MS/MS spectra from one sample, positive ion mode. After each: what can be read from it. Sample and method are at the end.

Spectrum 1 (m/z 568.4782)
MAIN PEAKS [above 25% of base peak]	85.102 [C6H13+] 89.060 133.086
OTHER PEAKS [below 25%]	83.086 [C6H11+] 87.045 [C4H7O2+] 90.063 97.102 [C7H13+] 99.117 111.117 [C8H15+] 113.133 117.091 [C6H13O2+] 134.089 177.112 221.138 239.149 283.175 313.310 327.201 [C14H31O8+] 357.337 447.347 551.452 [C30H63O8+ (loss of NH3)] 552.455
Result: Tentatively CCCCCCCCCCCCCCCCOCCOCCOCCOCCOCCOCCOCCO or a related isomer (C30H62O8, [M+NH4]+). RT 6.0 min.
Structure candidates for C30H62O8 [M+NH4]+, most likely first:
- CCCCCCCCCCCCCCCCOCCOCCOCCOCCOCCOCCOCCO: 53%
- other: 47%

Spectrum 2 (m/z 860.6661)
MAIN PEAKS [above 25% of base peak]	85.102 [C6H13+] 89.060 [C4H9O2+] 117.091 [C6H13O2+]
OTHER PEAKS [below 25%]	83.086 [C6H11+] 87.045 [C4H7O2+] 90.063 97.102 [C7H13+] 99.117 [C7H15+] 111.117 [C8H15+] 113.133 [C8H17+] 129.091 131.107 [C7H15O2+] 133.086 [C6H13O3+] 161.117 [C8H17O3+] 169.195 [C12H25+] 175.133 [C9H19O3+] 177.112 [C8H17O4+] 213.221 [C14H29O+] 221.138 257.247 [C16H33O2+] 301.274 [C18H37O3+] 447.346
Result: Tentatively CCCCCCCCCCCCCCCCCCOCCOCCOCCOCCOCCOCCOCCOCCOCCOCCOCCOCCOCCO or a related isomer (C44H90O14, [M+NH4]+). Class: Organooxygen compounds. RT 5.9 min.

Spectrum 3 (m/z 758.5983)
MAIN PEAKS [above 25% of base peak]	85.102 [C6H13+] 89.060 [C4H9O2+] 117.091 [C6H13O2+] 133.086 [C6H13O3+]
OTHER PEAKS [below 25%]	83.086 [C6H11+] 87.045 [C4H7O2+] 95.016 97.102 [C7H13+] 99.117 [C7H15+] 111.117 [C8H15+] 115.076 [C6H11O2+] 131.107 [C7H15O2+] 147.047 161.117 [C8H17O3+] 175.133 [C9H19O3+] 177.112 [C8H17O4+] 185.154 [C11H21O2+] 186.160 257.247 [C16H33O2+] 285.279 [C18H37O2+] 329.305 [C20H41O3+] 447.347
Result: Likely formula C39H80O12 ([M+NH4]+, ion C39H84NO12+). Class: Organooxygen compounds. RT 6.0 min.
Structure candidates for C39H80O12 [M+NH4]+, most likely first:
- CCCCCCCCCCCCOCC(C)OCC(C)OCC(C)OCC(C)OCC(C)OCCOCCOCCOCCOCCOCCO: 10%
- other: 90%

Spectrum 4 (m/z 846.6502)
MAIN PEAKS [above 25% of base peak]	85.102 [C6H13+] 89.060 [C4H9O2+] 117.091 [C6H13O2+] 133.086 [C6H13O3+]
OTHER PEAKS [below 25%]	83.086 [C6H11+] 87.045 [C4H7O2+] 90.063 95.016 97.102 [C7H13+] 99.117 [C7H15+] 111.117 [C8H15+] 125.133 147.047 161.117 [C8H17O3+] 173.154 177.112 [C8H17O4+] 185.154 [C11H21O2+] 186.157 257.248 [C16H33O2+] 285.278 [C18H37O2+] 329.305 [C20H41O3+] 447.347 [C28H47O4+]
Result: Likely formula C43H88O14 ([M+NH4]+, ion C43H92NO14+). RT 6.0 min.

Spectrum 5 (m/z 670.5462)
MAIN PEAKS [above 25% of base peak]	85.102 [C6H13+] 89.060 257.247 [C16H33O2+]
OTHER PEAKS [below 25%]	83.086 87.045 [C4H7O2+] 87.081 90.063 97.102 [C7H13+] 99.117 [C7H15+] 111.117 [C8H15+] 113.133 [C8H17+] 117.091 [C6H13O2+] 131.107 [C7H15O2+] 133.086 161.117 169.195 175.133 177.112 213.221 235.154 258.251 301.273 [C18H37O3+]
Result: Tentatively CCCCCCCCCCCCCCOCC(C)OCC(C)OCC(C)OCCOCCOCCOCCOCCOCCO or a related isomer (C35H72O10, [M+NH4]+). Class: Organooxygen compounds. RT 5.9 min.

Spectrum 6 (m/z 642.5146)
MAIN PEAKS [above 25% of base peak]	85.102 [C6H13+] 89.060 [C4H9O2+] 133.086 [C6H13O3+]
OTHER PEAKS [below 25%]	83.086 [C6H11+] 87.045 [C4H7O2+] 90.063 95.016 97.102 [C7H13+] 99.117 [C7H15+] 111.117 117.091 [C6H13O2+] 134.089 147.047 157.122 [C9H17O2+] 177.112 [C8H17O4+] 221.138 [C10H21O5+] 257.247 283.175 [C12H27O7+] 285.278 [C18H37O2+] 299.293 625.490 [C33H69O10+ (loss of NH3)] 642.515 [C33H72NO10+ precursor]
Result: Tentatively CCCCCCCCCCCCCCCOCCOCCOCCOCCOCCOCCOCCOCCOCCO or a related isomer (C33H68O10, [M+NH4]+). Class: Organooxygen compounds. RT 5.9 min.
Structure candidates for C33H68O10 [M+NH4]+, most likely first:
- CCCCCCCCCCCCCCCOCCOCCOCCOCCOCCOCCOCCOCCOCCO: 51%
- other: 49%

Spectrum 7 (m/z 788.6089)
MAIN PEAKS [above 25% of base peak]	89.060 [C4H9O2+] 133.086 [C6H13O3+]
OTHER PEAKS [below 25%]	83.086 [C6H11+] 85.102 [C6H13+] 87.045 [C4H7O2+] 90.064 97.102 [C7H13+] 99.117 111.117 [C8H15+] 117.091 [C6H13O2+] 131.070 134.089 161.117 175.097 177.112 [C8H17O4+] 221.138 283.174 313.310 [C20H41O2+] 357.335 447.347 771.580 788.610 [C40H86NO13+ precursor]
Result: Tentatively CCCCCCCCCCCCCCCCOCCOCCOCCOCCOCCOCCOCCOCCOCCOCCOCCOCCO or a related isomer (C40H82O13, [M+NH4]+). RT 6.0 min.
Structure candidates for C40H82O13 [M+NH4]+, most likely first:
- CCCCCCCCCCCCCCCCOCCOCCOCCOCCOCCOCCOCCOCCOCCOCCOCCOCCO: 38%
- CCCCCCCCC(CCCCCC)COCCOCCOCCOCCOCCOCCOCCOCCOCCOCCOCCOCCO: 5%
- CCCCCCCCCCCCC(CC)COCCOCCOCCOCCOCCOCCOCCOCCOCCOCCOCCOCCO: 4%
- other: 53%

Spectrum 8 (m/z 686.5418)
MAIN PEAKS [above 25% of base peak]	85.102 [C6H13+] 89.060 [C4H9O2+] 133.086 [C6H13O3+]
OTHER PEAKS [below 25%]	83.086 87.045 [C4H7O2+] 90.063 95.016 97.102 [C7H13+] 99.117 [C7H15+] 111.117 117.091 [C6H13O2+] 131.070 [C6H11O3+] 134.089 145.068 147.047 157.122 [C9H17O2+] 177.112 [C8H17O4+] 191.073 221.138 [C10H21O5+] 285.279 669.516 686.542 [C35H76NO11+ precursor]
Result: Tentatively CCCCCCCCCCCCCCCOCCOCCOCCOCCOCCOCCOCCOCCOCCOCCO or a related isomer (C35H72O11, [M+NH4]+). Class: Organooxygen compounds. RT 5.9 min.
Structure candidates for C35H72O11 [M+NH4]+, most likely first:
- CCCCCCCCCCCCCCCOCCOCCOCCOCCOCCOCCOCCOCCOCCOCCO: 61%
- other: 39%

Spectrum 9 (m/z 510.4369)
MAIN PEAKS [above 25% of base peak]	85.102 [C6H13+] 89.060 133.086
OTHER PEAKS [below 25%]	83.086 [C6H11+] 87.045 [C4H7O2+] 90.063 97.102 [C7H13+] 99.117 [C7H15+] 111.117 [C8H15+] 117.091 [C6H13O2+] 134.089 157.122 177.112 239.148 [C10H23O6+] 257.247 283.175 [C12H27O7+] 299.294 301.273 447.347 493.410 [C27H57O7+ (loss of NH3)] 494.413 495.389
Result: Tentatively CCCCCCCCCCCCCCCOCCOCCOCCOCCOCCOCCO or a related isomer (C27H56O7, [M+NH4]+). RT 5.9 min.
Structure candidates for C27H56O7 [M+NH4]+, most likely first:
- CCCCCCCCCCCCCCCOCCOCCOCCOCCOCCOCCO: 50%
- other: 50%

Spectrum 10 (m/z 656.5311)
MAIN PEAKS [above 25% of base peak]	85.102 [C6H13+] 89.060 117.091 [C6H13O2+] 133.086
OTHER PEAKS [below 25%]	83.086 [C6H11+] 87.045 [C4H7O2+] 97.102 [C7H13+] 99.117 [C7H15+] 111.117 [C8H15+] 113.133 [C8H17+] 169.195 [C12H25+] 171.138 [C10H19O2+] 172.141 175.133 [C9H19O3+] 177.112 221.138 227.237 [C15H31O+] 239.149 [C10H23O6+] 257.247 [C16H33O2+] 285.278 [C18H37O2+] 301.273 [C18H37O3+] 447.346
Result: Tentatively CCCCCCCCCCCCCCCCOCCOCCOCCOCCOCCOCCOCCOCCOCCO or a related isomer (C34H70O10, [M+NH4]+). Class: Organooxygen compounds. RT 5.9 min.

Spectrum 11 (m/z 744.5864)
MAIN PEAKS [above 25% of base peak]	85.102 [C6H13+] 89.060 [C4H9O2+] 117.091 [C6H13O2+] 133.086 [C6H13O3+]
OTHER PEAKS [below 25%]	83.086 [C6H11+] 87.045 [C4H7O2+] 95.016 97.102 [C7H13+] 99.117 [C7H15+] 111.117 [C8H15+] 125.096 [C8H13O+] 143.107 [C8H15O2+] 147.049 169.195 [C12H25+] 171.138 [C10H19O2+] 177.112 [C8H17O4+] 189.115 227.127 [C12H19O4+] 227.237 [C15H31O+] 285.279 [C18H37O2+] 327.201 [C14H31O8+] 447.345
Result: Tentatively CCCCCCCCCCCCCCCCOCCOCCOCCOCCOCCOCCOCCOCCOCCOCCOCCO or a related isomer (C38H78O12, [M+NH4]+). Class: Organooxygen compounds. RT 5.9 min.
Structure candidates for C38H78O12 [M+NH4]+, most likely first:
- CCCCCCCCCCCCCCCCOCCOCCOCCOCCOCCOCCOCCOCCOCCOCCOCCO: 57%
- other: 43%

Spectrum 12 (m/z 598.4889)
MAIN PEAKS [above 25% of base peak]	85.102 [C6H13+] 89.060 133.086
OTHER PEAKS [below 25%]	83.086 [C6H11+] 87.045 [C4H7O2+] 90.064 97.102 [C7H13+] 99.117 [C7H15+] 101.060 [C5H9O2+] 111.117 117.091 [C6H13O2+] 134.089 157.122 [C9H17O2+] 177.112 221.138 227.237 239.148 285.279 [C18H37O2+] 301.273 327.200 [C14H31O8+] 371.227 [C16H35O9+] 581.462 [C31H65O9+ (loss of NH3)]
Result: Tentatively CCCCCCCCCCCCCCCOCCOCCOCCOCCOCCOCCOCCOCCO or a related isomer (C31H64O9, [M+NH4]+). Class: Organooxygen compounds. RT 5.9 min.
Structure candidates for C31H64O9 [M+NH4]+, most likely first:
- CCCCCCCCCCCCCCCOCCOCCOCCOCCOCCOCCOCCOCCO: 66%
- other: 34%

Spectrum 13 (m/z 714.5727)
MAIN PEAKS [above 25% of base peak]	85.102 [C6H13+] 89.060 117.091 [C6H13O2+] 133.086
OTHER PEAKS [below 25%]	83.086 [C6H11+] 87.045 [C4H7O2+] 90.064 97.102 [C7H13+] 99.117 [C7H15+] 111.117 [C8H15+] 113.133 [C8H17+] 131.107 [C7H15O2+] 161.119 175.135 177.112 185.154 [C11H21O2+] 221.138 257.247 [C16H33O2+] 285.278 [C18H37O2+] 301.273 [C18H37O3+] 329.305 [C20H41O3+] 589.428
Result: Tentatively CCCCCCCCCCCCCCCCCOCCOCCOCCOCCOCCOCCOCCOCCOCCOCCO or a related isomer (C37H76O11, [M+NH4]+). RT 6.0 min.

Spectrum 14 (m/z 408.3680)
MAIN PEAKS [above 25% of base peak]	89.060 133.086 195.123 [C8H19O5+] 391.341 [C22H47O5+ (loss of NH3)]
OTHER PEAKS [below 25%]	83.086 85.102 [C6H13+] 87.045 90.064 97.102 [C7H13+] 107.071 [C4H11O3+] 111.119 134.091 151.096 [C6H15O4+] 177.112 196.126 257.044 285.279 392.345
Result: Tentatively 2-[2-[2-(2-tetradecoxyethoxy)ethoxy]ethoxy]ethanol, CCCCCCCCCCCCCCOCCOCCOCCOCCO or a related isomer (C22H46O5, [M+NH4]+). Class: Organooxygen compounds. RT 6.0 min.
Structure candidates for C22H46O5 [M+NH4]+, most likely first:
- 2-[2-[2-(2-tetradecoxyethoxy)ethoxy]ethoxy]ethanol, CCCCCCCCCCCCCCOCCOCCOCCOCCO: 69%
- other: 31%

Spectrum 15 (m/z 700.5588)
MAIN PEAKS [above 25% of base peak]	85.102 [C6H13+] 89.060 [C4H9O2+] 117.091 [C6H13O2+] 133.086 [C6H13O3+]
OTHER PEAKS [below 25%]	83.086 [C6H11+] 86.105 87.045 [C4H7O2+] 97.102 [C7H13+] 99.117 [C7H15+] 111.117 [C8H15+] 113.133 [C8H17+] 131.070 [C6H11O3+] 161.117 [C8H17O3+] 169.195 [C12H25+] 171.138 [C10H19O2+] 172.142 177.112 [C8H17O4+] 227.237 [C15H31O+] 257.247 [C16H33O2+] 283.175 [C12H27O7+] 285.278 [C18H37O2+] 447.347
Result: Likely formula C36H74O11 ([M+NH4]+, ion C36H78NO11+). This scan alone may not settle the call. RT 5.9 min.
Structure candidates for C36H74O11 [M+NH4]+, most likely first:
- CCCCCCCCCCCCCCCCOCCOCCOCCOCCOCCOCCOCCOCCOCCOCCO: 36%
- other: 64%

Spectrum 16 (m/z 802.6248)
MAIN PEAKS [above 25% of base peak]	85.102 [C6H13+] 89.060 [C4H9O2+] 117.091 [C6H13O2+] 133.086 [C6H13O3+]
OTHER PEAKS [below 25%]	83.086 [C6H11+] 87.045 [C4H7O2+] 90.063 95.016 97.102 [C7H13+] 99.117 [C7H15+] 111.117 [C8H15+] 113.133 [C8H17+] 129.091 131.107 [C7H15O2+] 147.047 161.117 [C8H17O3+] 177.112 [C8H17O4+] 185.153 [C11H21O2+] 257.247 [C16H33O2+] 285.278 [C18H37O2+] 329.304 [C20H41O3+] 447.346
Result: Tentatively CCCCCCCCCCCCCCCCCOCCOCCOCCOCCOCCOCCOCCOCCOCCOCCOCCOCCO or a related isomer (C41H84O13, [M+NH4]+). Class: Organooxygen compounds. RT 6.0 min.

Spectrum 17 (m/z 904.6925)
MAIN PEAKS [above 25% of base peak]	85.102 [C6H13+] 89.060 [C4H9O2+] 115.112 [C7H15O+] 117.091 [C6H13O2+] 133.086 [C6H13O3+] 173.154 [C10H21O2+]
OTHER PEAKS [below 25%]	87.045 [C4H7O2+] 97.102 [C7H13+] 99.117 [C7H15+] 101.096 [C6H13O+] 111.117 [C8H15+] 115.075 [C6H11O2+] 161.117 [C8H17O3+] 169.195 [C12H25+] 174.157 175.133 [C9H19O3+] 177.112 [C8H17O4+] 213.221 [C14H29O+] 231.195 [C13H27O3+] 257.247 [C16H33O2+] 301.273 [C18H37O3+] 447.346 [C28H47O4+]
Result: Best ion formula, uncertain: C46H98NO15+. RT 5.9 min.
Structure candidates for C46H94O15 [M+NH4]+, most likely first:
- CCCCOCC(C)OCC(C)OCC(C)OCC(C)OCC(C)OCC(C)OCC(C)OCC(C)OCC(C)OCC(C)OCC(C)OCC(C)OCC(C)OCC(C)O: 43%
- CCCCOC(C)COC(C)COC(C)COC(C)COC(C)COC(C)COC(C)COC(C)COC(C)COC(C)COC(C)COC(C)COC(C)COC(C)CO: 9%
- other: 48%

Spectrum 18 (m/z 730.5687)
MAIN PEAKS [above 25% of base peak]	85.102 [C6H13+] 89.060 [C4H9O2+] 133.086 [C6H13O3+]
OTHER PEAKS [below 25%]	83.086 [C6H11+] 87.045 [C4H7O2+] 90.063 95.016 97.102 [C7H13+] 99.117 117.091 [C6H13O2+] 131.070 134.089 145.068 147.047 157.122 175.097 177.112 [C8H17O4+] 191.073 221.138 [C10H21O5+] 299.294 447.347 730.568 [C37H80NO12+ precursor]
Result: Tentatively CCCCCCCCCCCCCCCOCCOCCOCCOCCOCCOCCOCCOCCOCCOCCOCCO or a related isomer (C37H76O12, [M+NH4]+). Class: Organooxygen compounds. RT 5.9 min.
Structure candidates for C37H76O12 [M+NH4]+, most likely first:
- CCCCCCCCCCCCCCCOCCOCCOCCOCCOCCOCCOCCOCCOCCOCCOCCO: 41%
- other: 59%

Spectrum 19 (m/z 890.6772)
MAIN PEAKS [above 25% of base peak]	85.102 [C6H13+] 89.060 [C4H9O2+] 117.091 [C6H13O2+] 133.086 [C6H13O3+]
OTHER PEAKS [below 25%]	83.086 [C6H11+] 87.045 [C4H7O2+] 90.064 95.016 97.102 [C7H13+] 99.117 [C7H15+] 111.117 [C8H15+] 129.091 131.070 147.047 161.117 [C8H17O3+] 177.112 [C8H17O4+] 185.154 [C11H21O2+] 221.138 285.279 [C18H37O2+] 329.305 [C20H41O3+] 369.297 447.346 [C28H47O4+]
Result: Tentatively CCCCCCCCCCCCCCCCCOCCOCCOCCOCCOCCOCCOCCOCCOCCOCCOCCOCCOCCOCCO or a related isomer (C45H92O15, [M+NH4]+). RT 5.9 min.

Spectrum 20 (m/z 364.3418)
MAIN PEAKS [above 25% of base peak]	89.060 133.086 151.096 [C6H15O4+]
OTHER PEAKS [below 25%]	83.087 85.102 [C6H13+] 90.064 97.102 107.071 [C4H11O3+] 152.100 347.315 [C20H43O4+ (loss of NH3)] 348.320
Result: Tentatively 2-[2-(2-tetradecoxyethoxy)ethoxy]ethanol, CCCCCCCCCCCCCCOCCOCCOCCO or a related isomer (C20H42O4, [M+NH4]+). Class: Organooxygen compounds. RT 6.0 min.
Structure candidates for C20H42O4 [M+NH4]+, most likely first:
- 2-[2-(2-tetradecoxyethoxy)ethoxy]ethanol, CCCCCCCCCCCCCCOCCOCCOCCO: 61%
- other: 39%

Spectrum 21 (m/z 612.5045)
MAIN PEAKS [above 25% of base peak]	85.102 [C6H13+] 89.060 257.247 [C16H33O2+]
OTHER PEAKS [below 25%]	83.086 86.105 87.045 [C4H7O2+] 87.081 90.063 97.102 [C7H13+] 99.117 [C7H15+] 111.117 [C8H15+] 113.133 117.091 [C6H13O2+] 131.107 [C7H15O2+] 133.086 169.195 175.133 177.112 213.221 235.154 258.251 301.273 [C18H37O3+]
Result: Tentatively CCCCCCCCCCCCCCCCOCCOCCOCCOCCOCCOCCOCCOCCO or a related isomer (C32H66O9, [M+NH4]+). Class: Organooxygen compounds. RT 5.9 min.

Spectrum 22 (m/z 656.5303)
MAIN PEAKS [above 25% of base peak]	85.102 [C6H13+] 89.060 117.091 [C6H13O2+] 301.273 [C18H37O3+]
OTHER PEAKS [below 25%]	83.086 [C6H11+] 86.105 87.045 [C4H7O2+] 87.081 [C5H11O+] 90.064 97.102 [C7H13+] 99.117 [C7H15+] 111.117 [C8H15+] 113.133 [C8H17+] 131.107 [C7H15O2+] 133.086 169.195 [C12H25+] 175.133 [C9H19O3+] 177.112 213.221 [C14H29O+] 221.138 257.247 [C16H33O2+] 302.277
Result: Tentatively CCCCCCCCCCCCCCCCOCCOCCOCCOCCOCCOCCOCCOCCOCCO or a related isomer (C34H70O10, [M+NH4]+). Class: Organooxygen compounds. RT 5.8 min.

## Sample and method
Source given for the study: environmental samples
Acquired on: Q-Exactive
Preparation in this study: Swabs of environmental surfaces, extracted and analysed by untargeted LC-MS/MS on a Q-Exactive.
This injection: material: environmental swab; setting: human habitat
Project: MS Human Habitat Group 2
Repository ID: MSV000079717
